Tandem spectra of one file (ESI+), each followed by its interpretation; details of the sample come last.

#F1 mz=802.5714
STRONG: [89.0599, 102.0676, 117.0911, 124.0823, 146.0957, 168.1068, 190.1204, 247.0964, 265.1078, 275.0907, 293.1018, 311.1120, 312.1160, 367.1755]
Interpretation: Small ions: 146.0957 C10H12N+, 89.0599 C4H9O2+. Eluted at 6.3 min.

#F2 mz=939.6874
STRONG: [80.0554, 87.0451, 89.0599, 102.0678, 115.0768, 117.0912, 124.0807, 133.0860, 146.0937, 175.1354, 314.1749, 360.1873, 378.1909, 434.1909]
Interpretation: Small ions: 89.0599 C4H9O2+, 87.0451 C4H7O2+. Eluted at 6.5 min.

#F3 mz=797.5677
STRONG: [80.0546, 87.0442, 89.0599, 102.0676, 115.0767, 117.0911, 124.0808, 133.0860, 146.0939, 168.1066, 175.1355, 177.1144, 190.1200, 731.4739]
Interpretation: Small ions: 89.0599 C4H9O2+, 87.0442 C4H7O2+. Eluted at 6.6 min.

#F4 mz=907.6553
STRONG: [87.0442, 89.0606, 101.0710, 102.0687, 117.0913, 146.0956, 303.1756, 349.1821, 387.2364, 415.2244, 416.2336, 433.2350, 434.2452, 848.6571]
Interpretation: Small ions: 117.0913 C6H13O2+, 101.0710 C4H9N2O+, 89.0606 C4H9O2+, 87.0442 C4H7O2+. Eluted at 6.6 min.

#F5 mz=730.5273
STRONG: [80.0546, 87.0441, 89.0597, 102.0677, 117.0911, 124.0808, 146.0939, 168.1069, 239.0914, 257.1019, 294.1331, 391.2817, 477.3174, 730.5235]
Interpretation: Small ions: 89.0597 C4H9O2+, 87.0441 C4H7O2+. Eluted at 6.6 min.

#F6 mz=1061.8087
WEAK: [77.0058 [C2H5OS+], 83.0857 [C6H11+], 97.1013 [C7H13+], 106.0042, 111.1169 [C8H15+], 123.0111 [C3H7O3S+], 273.1885 [C15H29O2S+], 291.1982 [C15H31O3S+], 447.3479 [C28H47O4+], 531.4080, 532.4221]
STRONG: [85.1014 [C6H13+], 105.0006 [C3H5O2S+], 345.2097 [C18H33O4S+]]
Interpretation: Best ion formula, uncertain: C60H117O10S2+. Eluted at 6.6 min.
Possible structures for C30H58O5S [2M+H]+ (probability): Didodecyl 3,3'-sulphinylbispropionate, CCCCCCCCCCCCOC(=O)CC[S+]([O-])CCC(=O)OCCCCCCCCCCCC (30%); something else (70%)

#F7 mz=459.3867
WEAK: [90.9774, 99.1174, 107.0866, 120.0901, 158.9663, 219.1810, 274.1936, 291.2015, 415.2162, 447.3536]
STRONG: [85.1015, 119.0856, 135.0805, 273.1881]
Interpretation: Small ions: 119.0856 C9H11+, 85.1015 C6H13+. Candidate ion formulas, none certain: C27H55O3S+ (54% of fragment height). Eluted at 6.7 min.

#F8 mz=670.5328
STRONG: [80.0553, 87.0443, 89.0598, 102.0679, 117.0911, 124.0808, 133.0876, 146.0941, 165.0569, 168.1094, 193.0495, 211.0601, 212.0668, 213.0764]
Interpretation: Small ions: 89.0598 C4H9O2+, 87.0443 C4H7O2+. Eluted at 6.7 min.

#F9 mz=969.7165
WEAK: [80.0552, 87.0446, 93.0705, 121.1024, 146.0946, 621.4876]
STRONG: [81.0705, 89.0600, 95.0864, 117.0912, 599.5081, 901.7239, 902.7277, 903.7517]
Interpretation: Small ions: 117.0912 C6H13O2+, 95.0864 C7H11+, 93.0705 C7H9+, 89.0600 C4H9O2+, 81.0705 C6H9+. Eluted at 6.7 min.

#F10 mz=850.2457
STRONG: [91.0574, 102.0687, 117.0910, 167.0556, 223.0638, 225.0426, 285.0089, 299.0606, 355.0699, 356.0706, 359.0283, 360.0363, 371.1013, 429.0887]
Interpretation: Reads as siloxane background ion. Eluted at 6.8 min.

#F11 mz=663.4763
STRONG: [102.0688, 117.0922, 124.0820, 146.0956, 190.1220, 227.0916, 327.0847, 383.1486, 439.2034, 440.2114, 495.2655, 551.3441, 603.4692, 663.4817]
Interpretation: No annotation. Eluted at 6.8 min.

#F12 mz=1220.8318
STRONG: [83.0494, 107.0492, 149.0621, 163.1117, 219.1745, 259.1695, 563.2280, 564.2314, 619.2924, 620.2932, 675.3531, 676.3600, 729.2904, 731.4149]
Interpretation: Small ions: 83.0494 C5H7O+. Eluted at 6.8 min.

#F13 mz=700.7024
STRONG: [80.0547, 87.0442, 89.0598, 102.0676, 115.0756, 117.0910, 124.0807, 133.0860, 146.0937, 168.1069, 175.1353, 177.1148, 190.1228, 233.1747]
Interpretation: Small ions: 89.0598 C4H9O2+, 87.0442 C4H7O2+. Eluted at 6.9 min.

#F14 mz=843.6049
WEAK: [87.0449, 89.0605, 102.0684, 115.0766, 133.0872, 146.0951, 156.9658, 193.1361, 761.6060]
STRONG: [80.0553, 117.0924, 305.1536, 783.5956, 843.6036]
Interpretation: Small ions: 89.0605 C4H9O2+, 87.0449 C4H7O2+. Eluted at 6.9 min.

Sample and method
Organism or sample type: Zea mays
Instrument: Q-Exactive
Preparation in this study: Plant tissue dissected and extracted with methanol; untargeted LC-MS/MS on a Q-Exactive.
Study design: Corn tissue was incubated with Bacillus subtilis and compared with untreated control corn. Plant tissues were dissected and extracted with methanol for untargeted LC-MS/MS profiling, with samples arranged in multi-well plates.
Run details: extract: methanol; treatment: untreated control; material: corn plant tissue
Title: Corn-Bacillus Interaction V
